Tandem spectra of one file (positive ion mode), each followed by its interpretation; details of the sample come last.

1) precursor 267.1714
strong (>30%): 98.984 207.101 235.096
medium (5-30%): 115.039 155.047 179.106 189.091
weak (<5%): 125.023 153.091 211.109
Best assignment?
[M+H]+ of C12H27O4P; best candidate, uncertain: Tributyl phosphate, CCCCOP(=O)(OCCCC)OCCCC. Much of the strong signal is not assigned to this ion. RT = 613 s

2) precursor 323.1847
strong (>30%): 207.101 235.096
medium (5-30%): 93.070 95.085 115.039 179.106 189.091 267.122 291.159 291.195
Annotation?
Likely formula C18H26O5 ([M+H]+, ion C18H27O5+). RT = 614 s.
Fragment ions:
- m/z 93.070 C7H9+
- m/z 95.085 C7H11+
- m/z 115.039 C5H7O3+
- m/z 179.106 C11H15O2+ loss of C7H12O3
- m/z 189.091 C12H13O2+ loss of C6H14O3
- m/z 207.101 C12H15O3+ loss of C6H12O2
- m/z 235.096 C13H15O4+ loss of C5H12O
- m/z 267.122 C14H19O5+ loss of C4H8
- m/z 291.159 C17H23O4+ loss of CH4O

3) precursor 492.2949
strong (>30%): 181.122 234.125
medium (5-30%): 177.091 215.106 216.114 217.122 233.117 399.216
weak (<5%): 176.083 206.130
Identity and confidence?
Likely formula C27H38O7 ([M+NH4]+, ion C27H42NO7+). RT = 615 s.
Fragment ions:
- m/z 177.091 C11H13O2+
- m/z 181.122 C11H17O2+
- m/z 215.106 C14H15O2+
- m/z 216.114 C14H16O2+•
- m/z 217.122 C14H17O2+
- m/z 233.117 C14H17O3+
- m/z 234.125 C14H18O3+•
- m/z 399.216 C24H31O5+ loss of C3H11NO2

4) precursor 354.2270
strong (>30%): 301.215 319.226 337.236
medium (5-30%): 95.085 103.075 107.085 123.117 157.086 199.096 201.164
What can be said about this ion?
Tentative composition C19H32NO5+. RT = 617 s.
Fragment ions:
- m/z 95.085 C7H11+
- m/z 103.075 C5H11O2+
- m/z 107.085 C8H11+
- m/z 123.117 C9H15+
- m/z 157.086 C8H13O3+ loss of C11H19NO2
- m/z 199.096 C10H15O4+ loss of C9H17NO
- m/z 201.164 C15H21+ loss of C4H11NO5

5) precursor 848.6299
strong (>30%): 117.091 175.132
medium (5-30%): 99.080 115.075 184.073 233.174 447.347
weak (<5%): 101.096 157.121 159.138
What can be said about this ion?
[M+NH4]+ of C42H86O15, probably CC(O)COC(C)COC(C)COC(C)COC(C)COC(C)COC(C)COC(C)COC(C)COC(C)COC(C)COC(C)COC(C)COC(C)CO. Likely class: Organooxygen compounds. RT = 619 s.
Fragment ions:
- m/z 99.080 C6H11O+
- m/z 101.096 C6H13O+
- m/z 115.075 C6H11O2+
- m/z 117.091 C6H13O2+
- m/z 175.132 C9H19O3+
- m/z 233.174 C12H25O4+
- m/z 447.347 C28H47O4+
Possible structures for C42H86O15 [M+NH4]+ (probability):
- CC(O)COC(C)COC(C)COC(C)COC(C)COC(C)COC(C)COC(C)COC(C)COC(C)COC(C)COC(C)COC(C)COC(C)CO 0.78
- not listed 0.22

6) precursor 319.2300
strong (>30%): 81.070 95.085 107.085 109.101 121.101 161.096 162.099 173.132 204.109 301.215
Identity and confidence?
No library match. No formula scored well. Low-mass fragments fit 109.101 C8H13+, 107.085 C8H11+, 95.085 C7H11+, 81.070 C6H9+. RT = 619 s

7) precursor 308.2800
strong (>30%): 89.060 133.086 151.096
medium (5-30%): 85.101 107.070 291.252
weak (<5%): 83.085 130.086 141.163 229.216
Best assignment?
Tentatively 2-[2-(2-decoxyethoxy)ethoxy]ethanol, CCCCCCCCCCOCCOCCOCCO or a related isomer (C16H34O4, [M+NH4]+). Likely class: Organooxygen compounds. RT = 620 s.
Fragment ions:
- m/z 85.101 C6H13+
- m/z 107.070 C4H11O3+
- m/z 151.096 C6H15O4+ loss of C10H23N
- m/z 291.252 C16H35O4+ loss of NH3
Possible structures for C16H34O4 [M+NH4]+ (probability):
- 2-[2-(2-decoxyethoxy)ethoxy]ethanol, CCCCCCCCCCOCCOCCOCCO 0.56
- 2-[2-[2-(8-methylnonoxy)ethoxy]ethoxy]ethanol, CC(C)CCCCCCCOCCOCCOCCO 0.11
- not listed 0.33

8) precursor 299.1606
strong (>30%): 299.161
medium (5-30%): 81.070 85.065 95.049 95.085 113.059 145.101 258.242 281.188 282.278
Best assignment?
Tentatively Bis(2-butoxyethyl) hydrogen phosphate, CCCCOCCOP(=O)(O)OCCOCCCC or a related isomer (C12H27O6P, [M+H]+). This scan alone may not settle the call. RT = 621 s.
Fragment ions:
- m/z 81.070 C6H9+
- m/z 85.065 C5H9O+
- m/z 95.049 C6H7O+
- m/z 95.085 C7H11+
- m/z 113.059 C6H9O2+ loss of C6H19O4P
- m/z 299.161 precursor
Possible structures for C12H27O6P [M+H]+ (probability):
- Bis(2-butoxyethyl) hydrogen phosphate, CCCCOCCOP(=O)(O)OCCOCCCC 0.22
- not listed 0.78
